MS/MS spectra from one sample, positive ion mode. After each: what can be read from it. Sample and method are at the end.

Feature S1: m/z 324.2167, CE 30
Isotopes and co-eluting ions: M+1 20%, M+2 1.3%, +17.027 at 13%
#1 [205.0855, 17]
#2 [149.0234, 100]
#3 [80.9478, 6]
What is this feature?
Likely formula C18H26O4 ([M+NH4]+, ion C18H30NO4+). tR 0.8 min.
Peak formulas, by exact mass: 149.0234 C8H5O3+
Chance of each structure for C18H26O4 [M+NH4]+: 1-O-butyl 2-O-hexyl benzene-1,2-dicarboxylate, CCCCCCOC(=O)c1ccccc1C(=O)OCCCC 0.12 | other 0.88

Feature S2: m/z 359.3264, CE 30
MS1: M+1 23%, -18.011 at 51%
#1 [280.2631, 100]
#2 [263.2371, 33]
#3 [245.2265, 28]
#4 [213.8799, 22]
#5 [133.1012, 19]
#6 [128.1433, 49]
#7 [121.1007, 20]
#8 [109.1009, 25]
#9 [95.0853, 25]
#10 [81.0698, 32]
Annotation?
Ion formula probably C20H43N2O3+. This spectrum alone may not be enough to confirm it. tR 1.0 min.
Peak formulas, by exact mass: 81.0698 C6H9+ | 95.0853 C7H11+ | 109.1009 C8H13+ | 121.1007 C9H13+ | 128.1433 C8H18N+ | 133.1012 C10H13+ | 245.2265 C18H29+ | 263.2371 C18H31O+ (loss of C2H12N2O2) | 280.2631 C18H34NO+ (loss of C2H9NO2)

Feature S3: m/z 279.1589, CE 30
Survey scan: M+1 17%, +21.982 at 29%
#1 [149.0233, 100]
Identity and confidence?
Likely formula C16H22O4 ([M+H]+, ion C16H23O4+). Likely class: Benzene and substituted derivatives. tR 0.9 min.
Peak formulas, by exact mass: 149.0233 C8H5O3+
Chance of each structure for C16H22O4 [M+H]+: Dibutyl phthalate, CCCCOC(=O)c1ccccc1C(=O)OCCCC 0.38 | other 0.62

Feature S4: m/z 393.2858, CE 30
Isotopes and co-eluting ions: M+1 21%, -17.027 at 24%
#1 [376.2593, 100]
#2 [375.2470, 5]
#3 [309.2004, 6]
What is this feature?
Ion formula probably C21H37N4O3+. tR 0.8 min.
Peak formulas, by exact mass: 376.2593 C21H34N3O3+ (loss of NH3)
Chance of each structure for C21H33N3O3 [M+NH4]+: CC(C)(C)C(=O)Nc1cc(NC(=O)C(C)(C)C)cc(NC(=O)C(C)(C)C)c1 0.35 | N-[3,5-bis(3-methylbutanoylamino)phenyl]-3-methylbutanamide, CC(C)CC(=O)Nc1cc(NC(=O)CC(C)C)cc(NC(=O)CC(C)C)c1 0.18 | other 0.47

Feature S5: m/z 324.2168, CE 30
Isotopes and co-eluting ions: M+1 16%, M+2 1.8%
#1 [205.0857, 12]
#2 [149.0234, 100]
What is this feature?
Likely formula C18H26O4 ([M+NH4]+, ion C18H30NO4+). tR 0.8 min.
Peak formulas, by exact mass: 149.0234 C8H5O3+
Chance of each structure for C18H26O4 [M+NH4]+: 1-O-butyl 2-O-hexyl benzene-1,2-dicarboxylate, CCCCCCOC(=O)c1ccccc1C(=O)OCCCC 0.12 | other 0.88

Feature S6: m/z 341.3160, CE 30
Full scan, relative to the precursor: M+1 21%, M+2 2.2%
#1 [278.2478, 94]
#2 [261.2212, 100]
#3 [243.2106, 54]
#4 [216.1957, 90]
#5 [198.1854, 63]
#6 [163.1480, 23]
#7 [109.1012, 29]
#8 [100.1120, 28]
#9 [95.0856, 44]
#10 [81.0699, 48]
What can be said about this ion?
Ion formula probably C20H41N2O2+. This spectrum alone may not be enough to confirm it. tR 0.7 min.
Peak formulas, by exact mass: 81.0699 C6H9+ | 95.0856 C7H11+ | 100.1120 C6H14N+ | 109.1012 C8H13+ | 163.1480 C12H19+ | 198.1854 C12H24NO+ | 216.1957 C12H26NO2+ | 278.2478 C18H32NO+ (loss of C2H9NO)
Chance of each structure for C20H40N2O2 [M+H]+: CCCCCCCCCCCCCCCC(=O)NCCCC(N)=O (in silico) 0.12 | other 0.88

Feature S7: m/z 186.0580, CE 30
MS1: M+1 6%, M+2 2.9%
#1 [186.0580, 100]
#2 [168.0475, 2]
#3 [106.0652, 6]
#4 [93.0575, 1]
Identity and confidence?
Ion formula probably C8H12NO2S+. This spectrum alone may not be enough to confirm it. tR 0.8 min.
Peak formulas, by exact mass: 93.0575 C6H7N+• | 106.0652 C7H8N+ (loss of CH4O2S) | 168.0475 C8H10NOS+ (loss of H2O) | 186.0580 C8H12NO2S+ (precursor)

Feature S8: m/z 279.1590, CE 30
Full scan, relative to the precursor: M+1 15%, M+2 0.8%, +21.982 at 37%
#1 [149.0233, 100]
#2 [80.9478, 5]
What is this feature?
Tentatively Dibutyl phthalate, CCCCOC(=O)c1ccccc1C(=O)OCCCC or a related isomer (C16H22O4, [M+H]+). Likely class: Benzene and substituted derivatives. tR 0.8 min.
Peak formulas, by exact mass: 149.0233 C8H5O3+
Chance of each structure for C16H22O4 [M+H]+: Dibutyl phthalate, CCCCOC(=O)c1ccccc1C(=O)OCCCC 0.51 | Diisobutyl phthalate, CC(C)COC(=O)c1ccccc1C(=O)OCC(C)C 0.07 | MEHP, CCCCC(CC)COC(=O)c1ccccc1C(=O)O 0.05 | other 0.37

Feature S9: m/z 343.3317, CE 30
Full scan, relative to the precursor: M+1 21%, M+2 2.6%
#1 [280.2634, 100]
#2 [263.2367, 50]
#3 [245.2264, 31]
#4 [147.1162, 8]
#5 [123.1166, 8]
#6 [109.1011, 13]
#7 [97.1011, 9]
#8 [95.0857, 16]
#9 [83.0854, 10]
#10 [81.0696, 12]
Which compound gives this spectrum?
Ion formula probably C20H43N2O2+. This scan alone may not settle the call. tR 0.9 min.
Peak formulas, by exact mass: 81.0696 C6H9+ | 83.0854 C6H11+ | 95.0857 C7H11+ | 97.1011 C7H13+ | 109.1011 C8H13+ | 123.1166 C9H15+ | 147.1162 C11H15+ | 280.2634 C18H34NO+ (loss of C2H9NO)

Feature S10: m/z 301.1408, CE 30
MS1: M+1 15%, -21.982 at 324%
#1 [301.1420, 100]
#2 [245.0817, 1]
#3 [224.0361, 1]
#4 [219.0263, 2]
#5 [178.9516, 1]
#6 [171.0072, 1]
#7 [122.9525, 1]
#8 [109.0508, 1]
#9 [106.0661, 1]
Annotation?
Ion formula probably C16H22NaO4+. This scan alone may not settle the call. tR 0.9 min.

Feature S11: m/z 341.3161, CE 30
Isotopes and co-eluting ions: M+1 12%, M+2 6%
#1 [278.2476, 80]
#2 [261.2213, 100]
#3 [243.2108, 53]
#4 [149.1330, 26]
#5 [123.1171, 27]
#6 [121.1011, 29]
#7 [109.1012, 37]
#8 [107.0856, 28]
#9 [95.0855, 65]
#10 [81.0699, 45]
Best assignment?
Ion formula probably C20H41N2O2+. This spectrum alone may not be enough to confirm it. tR 0.8 min.
Peak formulas, by exact mass: 81.0699 C6H9+ | 95.0855 C7H11+ | 107.0856 C8H11+ | 109.1012 C8H13+ | 121.1011 C9H13+ | 123.1171 C9H15+ | 149.1330 C11H17+ | 278.2476 C18H32NO+ (loss of C2H9NO)
Chance of each structure for C20H40N2O2 [M+H]+: CCCCCCCCCCCCCCCC(=O)NCCCC(N)=O (in silico) 0.12 | other 0.88

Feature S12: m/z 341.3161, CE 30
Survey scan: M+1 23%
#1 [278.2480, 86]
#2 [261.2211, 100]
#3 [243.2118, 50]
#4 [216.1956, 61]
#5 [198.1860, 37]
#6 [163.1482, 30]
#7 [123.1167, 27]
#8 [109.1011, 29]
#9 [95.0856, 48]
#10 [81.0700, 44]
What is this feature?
Ion formula probably C20H41N2O2+. This spectrum alone may not be enough to confirm it. tR 0.8 min.
Peak formulas, by exact mass: 81.0700 C6H9+ | 95.0856 C7H11+ | 109.1011 C8H13+ | 123.1167 C9H15+ | 163.1482 C12H19+ | 198.1860 C12H24NO+ | 216.1956 C12H26NO2+ | 278.2480 C18H32NO+ (loss of C2H9NO)
Chance of each structure for C20H40N2O2 [M+H]+: CCCCCCCCCCCCCCCC(=O)NCCCC(N)=O (in silico) 0.12 | other 0.88

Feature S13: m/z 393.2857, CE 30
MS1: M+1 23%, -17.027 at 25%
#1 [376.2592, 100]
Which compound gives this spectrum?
Tentatively CC(C)(C)C(=O)Nc1cc(NC(=O)C(C)(C)C)cc(NC(=O)C(C)(C)C)c1 (C21H33N3O3, [M+NH4]+). tR 0.7 min.
Peak formulas, by exact mass: 376.2592 C21H34N3O3+ (loss of NH3)
Chance of each structure for C21H33N3O3 [M+NH4]+: CC(C)(C)C(=O)Nc1cc(NC(=O)C(C)(C)C)cc(NC(=O)C(C)(C)C)c1 0.64 | N-[3,5-bis(2-methylbutanoylamino)phenyl]-2-methylbutanamide, CCC(C)C(=O)Nc1cc(NC(=O)C(C)CC)cc(NC(=O)C(C)CC)c1 0.05 | other 0.31

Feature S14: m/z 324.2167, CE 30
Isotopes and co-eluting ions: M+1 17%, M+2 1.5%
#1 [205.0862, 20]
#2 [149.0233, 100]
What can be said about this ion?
Tentatively 2-O-(3-methylbutyl) 1-O-pentyl benzene-1,2-dicarboxylate, CCCCCOC(=O)c1ccccc1C(=O)OCCC(C)C or a related isomer (C18H26O4, [M+NH4]+). Likely class: Benzene and substituted derivatives. tR 0.9 min.
Peak formulas, by exact mass: 149.0233 C8H5O3+

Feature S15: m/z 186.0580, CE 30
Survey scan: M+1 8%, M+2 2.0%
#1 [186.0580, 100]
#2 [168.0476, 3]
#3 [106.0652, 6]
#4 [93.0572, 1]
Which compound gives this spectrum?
Ion formula probably C8H12NO2S+. This spectrum alone may not be enough to confirm it. tR 0.7 min.
Peak formulas, by exact mass: 93.0572 C6H7N+• | 106.0652 C7H8N+ (loss of CH4O2S) | 168.0476 C8H10NOS+ (loss of H2O) | 186.0580 C8H12NO2S+ (precursor)

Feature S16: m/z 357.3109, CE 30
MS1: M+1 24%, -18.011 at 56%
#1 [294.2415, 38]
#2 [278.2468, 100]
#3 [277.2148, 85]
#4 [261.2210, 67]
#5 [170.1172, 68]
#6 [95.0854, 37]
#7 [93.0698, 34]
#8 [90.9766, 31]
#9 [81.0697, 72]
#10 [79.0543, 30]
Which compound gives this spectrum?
Ion formula probably C20H41N2O3+. This ion alone may not settle the call. tR 0.8 min.
Peak formulas, by exact mass: 79.0543 C6H7+ | 81.0697 C6H9+ | 93.0698 C7H9+ | 95.0854 C7H11+ | 170.1172 C9H16NO2+ | 261.2210 C18H29O+ (loss of C2H12N2O2) | 278.2468 C18H32NO+ (loss of C2H9NO2)

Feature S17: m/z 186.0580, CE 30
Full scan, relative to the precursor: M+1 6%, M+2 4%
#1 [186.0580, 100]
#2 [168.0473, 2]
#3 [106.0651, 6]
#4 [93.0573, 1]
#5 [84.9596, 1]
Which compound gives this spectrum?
Ion formula probably C8H12NO2S+. This spectrum alone may not be enough to confirm it. tR 0.9 min.
Peak formulas, by exact mass: 93.0573 C6H7N+• | 106.0651 C7H8N+ (loss of CH4O2S) | 168.0473 C8H10NOS+ (loss of H2O) | 186.0580 C8H12NO2S+ (precursor)

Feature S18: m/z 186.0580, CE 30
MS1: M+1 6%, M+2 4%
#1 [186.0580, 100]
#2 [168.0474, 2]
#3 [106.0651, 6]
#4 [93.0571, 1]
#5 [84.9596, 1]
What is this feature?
Ion formula probably C8H12NO2S+. This spectrum alone may not be enough to confirm it. tR 0.6 min.
Peak formulas, by exact mass: 93.0571 C6H7N+• | 106.0651 C7H8N+ (loss of CH4O2S) | 168.0474 C8H10NOS+ (loss of H2O) | 186.0580 C8H12NO2S+ (precursor)

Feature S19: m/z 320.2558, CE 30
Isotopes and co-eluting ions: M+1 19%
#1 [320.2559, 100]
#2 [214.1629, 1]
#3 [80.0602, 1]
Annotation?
Ion formula C18H35NNaO2+; adduct and structure open. This ion alone may not settle the call. tR 0.9 min.

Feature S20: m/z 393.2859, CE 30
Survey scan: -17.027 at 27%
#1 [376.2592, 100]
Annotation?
Ion formula probably C21H37N4O3+. tR 0.7 min.
Peak formulas, by exact mass: 376.2592 C21H34N3O3+ (loss of NH3)
Chance of each structure for C21H33N3O3 [M+NH4]+: CC(C)(C)C(=O)Nc1cc(NC(=O)C(C)(C)C)cc(NC(=O)C(C)(C)C)c1 0.50 | other 0.50

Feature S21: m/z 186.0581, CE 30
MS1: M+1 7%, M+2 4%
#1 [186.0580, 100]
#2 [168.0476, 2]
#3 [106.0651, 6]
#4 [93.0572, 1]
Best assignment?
Ion formula probably C8H12NO2S+. This spectrum alone may not be enough to confirm it. tR 0.8 min.
Peak formulas, by exact mass: 93.0572 C6H7N+• | 106.0651 C7H8N+ (loss of CH4O2S) | 168.0476 C8H10NOS+ (loss of H2O) | 186.0580 C8H12NO2S+ (precursor)

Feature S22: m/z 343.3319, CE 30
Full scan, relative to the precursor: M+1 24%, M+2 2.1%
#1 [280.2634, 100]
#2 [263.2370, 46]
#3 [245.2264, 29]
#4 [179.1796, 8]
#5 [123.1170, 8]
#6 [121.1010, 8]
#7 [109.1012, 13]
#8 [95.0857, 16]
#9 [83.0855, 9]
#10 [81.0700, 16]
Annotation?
Ion formula probably C20H43N2O2+. This scan alone may not settle the call. tR 0.8 min.
Peak formulas, by exact mass: 81.0700 C6H9+ | 83.0855 C6H11+ | 95.0857 C7H11+ | 109.1012 C8H13+ | 121.1010 C9H13+ | 123.1170 C9H15+ | 179.1796 C13H23+ | 280.2634 C18H34NO+ (loss of C2H9NO)

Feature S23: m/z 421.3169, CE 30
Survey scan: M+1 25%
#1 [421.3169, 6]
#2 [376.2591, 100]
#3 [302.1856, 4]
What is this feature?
Mass differences fit C2H7N to 376.2591. Candidate ion formulas, none certain: C23H41N4O3+ (score 0.81, explains 72%). Top candidate: [M+H]+ of C23H40N4O3. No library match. tR 0.7 min.

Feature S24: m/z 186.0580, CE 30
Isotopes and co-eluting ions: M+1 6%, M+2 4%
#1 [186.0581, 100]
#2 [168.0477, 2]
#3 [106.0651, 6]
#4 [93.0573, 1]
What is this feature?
Ion formula probably C8H12NO2S+. This spectrum alone may not be enough to confirm it. tR 0.7 min.
Peak formulas, by exact mass: 93.0573 C6H7N+• | 106.0651 C7H8N+ (loss of CH4O2S) | 168.0477 C8H10NOS+ (loss of H2O) | 186.0581 C8H12NO2S+ (precursor)

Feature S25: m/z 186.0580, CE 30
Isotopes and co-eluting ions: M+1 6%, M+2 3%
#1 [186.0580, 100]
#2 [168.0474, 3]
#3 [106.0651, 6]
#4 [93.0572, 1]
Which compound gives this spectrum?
Ion formula probably C8H12NO2S+. This spectrum alone may not be enough to confirm it. tR 0.7 min.
Peak formulas, by exact mass: 93.0572 C6H7N+• | 106.0651 C7H8N+ (loss of CH4O2S) | 168.0474 C8H10NOS+ (loss of H2O) | 186.0580 C8H12NO2S+ (precursor)

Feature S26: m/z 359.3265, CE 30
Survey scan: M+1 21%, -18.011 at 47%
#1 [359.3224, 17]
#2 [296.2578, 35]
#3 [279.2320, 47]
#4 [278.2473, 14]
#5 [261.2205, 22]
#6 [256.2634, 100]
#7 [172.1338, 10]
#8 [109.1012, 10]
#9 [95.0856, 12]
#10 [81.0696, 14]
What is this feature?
Ion formula probably C20H43N2O3+. This spectrum alone may not be enough to confirm it. tR 0.7 min.
Peak formulas, by exact mass: 81.0696 C6H9+ | 95.0856 C7H11+ | 109.1012 C8H13+ | 172.1338 C9H18NO2+ | 256.2634 C16H34NO+ | 278.2473 C18H32NO+ (loss of C2H11NO2) | 296.2578 C18H34NO2+ (loss of C2H9NO)

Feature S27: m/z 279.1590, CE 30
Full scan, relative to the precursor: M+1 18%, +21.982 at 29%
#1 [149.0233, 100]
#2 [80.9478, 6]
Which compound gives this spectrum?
Likely formula C16H22O4 ([M+H]+, ion C16H23O4+). Likely class: Benzene and substituted derivatives. tR 0.7 min.
Peak formulas, by exact mass: 149.0233 C8H5O3+
Chance of each structure for C16H22O4 [M+H]+: Dibutyl phthalate, CCCCOC(=O)c1ccccc1C(=O)OCCCC 0.42 | Diisobutyl phthalate, CC(C)COC(=O)c1ccccc1C(=O)OCC(C)C 0.05 | Octyl hydrogen phthalate, CCCCCCCCOC(=O)c1ccccc1C(=O)O 0.04 | other 0.49

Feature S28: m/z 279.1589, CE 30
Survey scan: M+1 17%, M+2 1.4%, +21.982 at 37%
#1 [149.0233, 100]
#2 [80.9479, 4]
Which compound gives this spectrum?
Tentatively Dibutyl phthalate, CCCCOC(=O)c1ccccc1C(=O)OCCCC or a related isomer (C16H22O4, [M+H]+). Likely class: Benzene and substituted derivatives. tR 0.8 min.
Peak formulas, by exact mass: 149.0233 C8H5O3+
Chance of each structure for C16H22O4 [M+H]+: Dibutyl phthalate, CCCCOC(=O)c1ccccc1C(=O)OCCCC 0.50 | Diisobutyl phthalate, CC(C)COC(=O)c1ccccc1C(=O)OCC(C)C 0.17 | other 0.33

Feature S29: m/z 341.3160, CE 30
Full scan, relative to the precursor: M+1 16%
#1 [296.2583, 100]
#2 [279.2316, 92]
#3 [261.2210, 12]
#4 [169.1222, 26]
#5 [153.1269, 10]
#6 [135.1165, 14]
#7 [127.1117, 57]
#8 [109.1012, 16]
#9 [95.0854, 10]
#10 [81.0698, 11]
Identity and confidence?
Ion formula probably C20H41N2O2+. tR 1.0 min.
Peak formulas, by exact mass: 81.0698 C6H9+ | 95.0854 C7H11+ | 109.1012 C8H13+ | 127.1117 C8H15O+ | 135.1165 C10H15+ | 153.1269 C10H17O+ | 169.1222 C10H17O2+ | 296.2583 C18H34NO2+ (loss of C2H7N)

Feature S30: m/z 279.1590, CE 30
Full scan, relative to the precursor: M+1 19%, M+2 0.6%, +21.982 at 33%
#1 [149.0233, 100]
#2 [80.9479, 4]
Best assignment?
Tentatively Dibutyl phthalate, CCCCOC(=O)c1ccccc1C(=O)OCCCC or a related isomer (C16H22O4, [M+H]+). tR 0.8 min.
Peak formulas, by exact mass: 149.0233 C8H5O3+
Chance of each structure for C16H22O4 [M+H]+: Dibutyl phthalate, CCCCOC(=O)c1ccccc1C(=O)OCCCC 0.51 | Diisobutyl phthalate, CC(C)COC(=O)c1ccccc1C(=O)OCC(C)C 0.07 | MEHP, CCCCC(CC)COC(=O)c1ccccc1C(=O)O 0.05 | other 0.37

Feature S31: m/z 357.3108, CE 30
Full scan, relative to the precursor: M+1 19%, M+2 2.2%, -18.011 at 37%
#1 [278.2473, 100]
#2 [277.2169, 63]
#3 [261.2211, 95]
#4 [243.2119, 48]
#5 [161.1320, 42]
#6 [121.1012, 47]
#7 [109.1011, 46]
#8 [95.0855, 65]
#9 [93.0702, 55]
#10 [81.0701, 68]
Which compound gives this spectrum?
Ion formula probably C20H41N2O3+. This ion alone may not settle the call. tR 0.7 min.
Peak formulas, by exact mass: 81.0701 C6H9+ | 93.0702 C7H9+ | 95.0855 C7H11+ | 109.1011 C8H13+ | 121.1012 C9H13+ | 161.1320 C12H17+ | 261.2211 C18H29O+ (loss of C2H12N2O2) | 278.2473 C18H32NO+ (loss of C2H9NO2)

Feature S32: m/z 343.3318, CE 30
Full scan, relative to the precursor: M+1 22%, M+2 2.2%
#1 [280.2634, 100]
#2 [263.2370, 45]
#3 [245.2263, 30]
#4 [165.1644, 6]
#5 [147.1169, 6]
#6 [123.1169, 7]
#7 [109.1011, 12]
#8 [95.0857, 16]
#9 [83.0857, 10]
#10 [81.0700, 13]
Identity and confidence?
Ion formula probably C20H43N2O2+. This scan alone may not settle the call. tR 0.9 min.
Peak formulas, by exact mass: 81.0700 C6H9+ | 83.0857 C6H11+ | 95.0857 C7H11+ | 109.1011 C8H13+ | 123.1169 C9H15+ | 147.1169 C11H15+ | 165.1644 C12H21+ | 280.2634 C18H34NO+ (loss of C2H9NO)

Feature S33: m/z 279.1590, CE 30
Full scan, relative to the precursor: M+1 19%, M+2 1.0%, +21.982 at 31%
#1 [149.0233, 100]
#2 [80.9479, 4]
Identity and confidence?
Likely formula C16H22O4 ([M+H]+, ion C16H23O4+). Likely class: Benzene and substituted derivatives. tR 0.9 min.
Peak formulas, by exact mass: 149.0233 C8H5O3+
Chance of each structure for C16H22O4 [M+H]+: Dibutyl phthalate, CCCCOC(=O)c1ccccc1C(=O)OCCCC 0.38 | Octyl hydrogen phthalate, CCCCCCCCOC(=O)c1ccccc1C(=O)O 0.04 | Diisobutyl phthalate, CC(C)COC(=O)c1ccccc1C(=O)OCC(C)C 0.03 | other 0.55

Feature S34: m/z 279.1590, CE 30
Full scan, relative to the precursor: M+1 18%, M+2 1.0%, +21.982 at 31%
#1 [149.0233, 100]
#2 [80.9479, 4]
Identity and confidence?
Tentatively Dibutyl phthalate, CCCCOC(=O)c1ccccc1C(=O)OCCCC or a related isomer (C16H22O4, [M+H]+). tR 0.7 min.
Peak formulas, by exact mass: 149.0233 C8H5O3+
Chance of each structure for C16H22O4 [M+H]+: Dibutyl phthalate, CCCCOC(=O)c1ccccc1C(=O)OCCCC 0.51 | Diisobutyl phthalate, CC(C)COC(=O)c1ccccc1C(=O)OCC(C)C 0.07 | MEHP, CCCCC(CC)COC(=O)c1ccccc1C(=O)O 0.05 | other 0.37

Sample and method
Sample origin: Homo sapiens
Instrument: Thermo Q Exactive HF hybrid Orbitrap
Genotype: HADHA knockout
Treatment: fatty acid supplementation
Mass range: lowmz
Material: iPSC-derived cardiomyocytes
Time: 6 days
Method: reversed phase C18, positive mode
Dataset: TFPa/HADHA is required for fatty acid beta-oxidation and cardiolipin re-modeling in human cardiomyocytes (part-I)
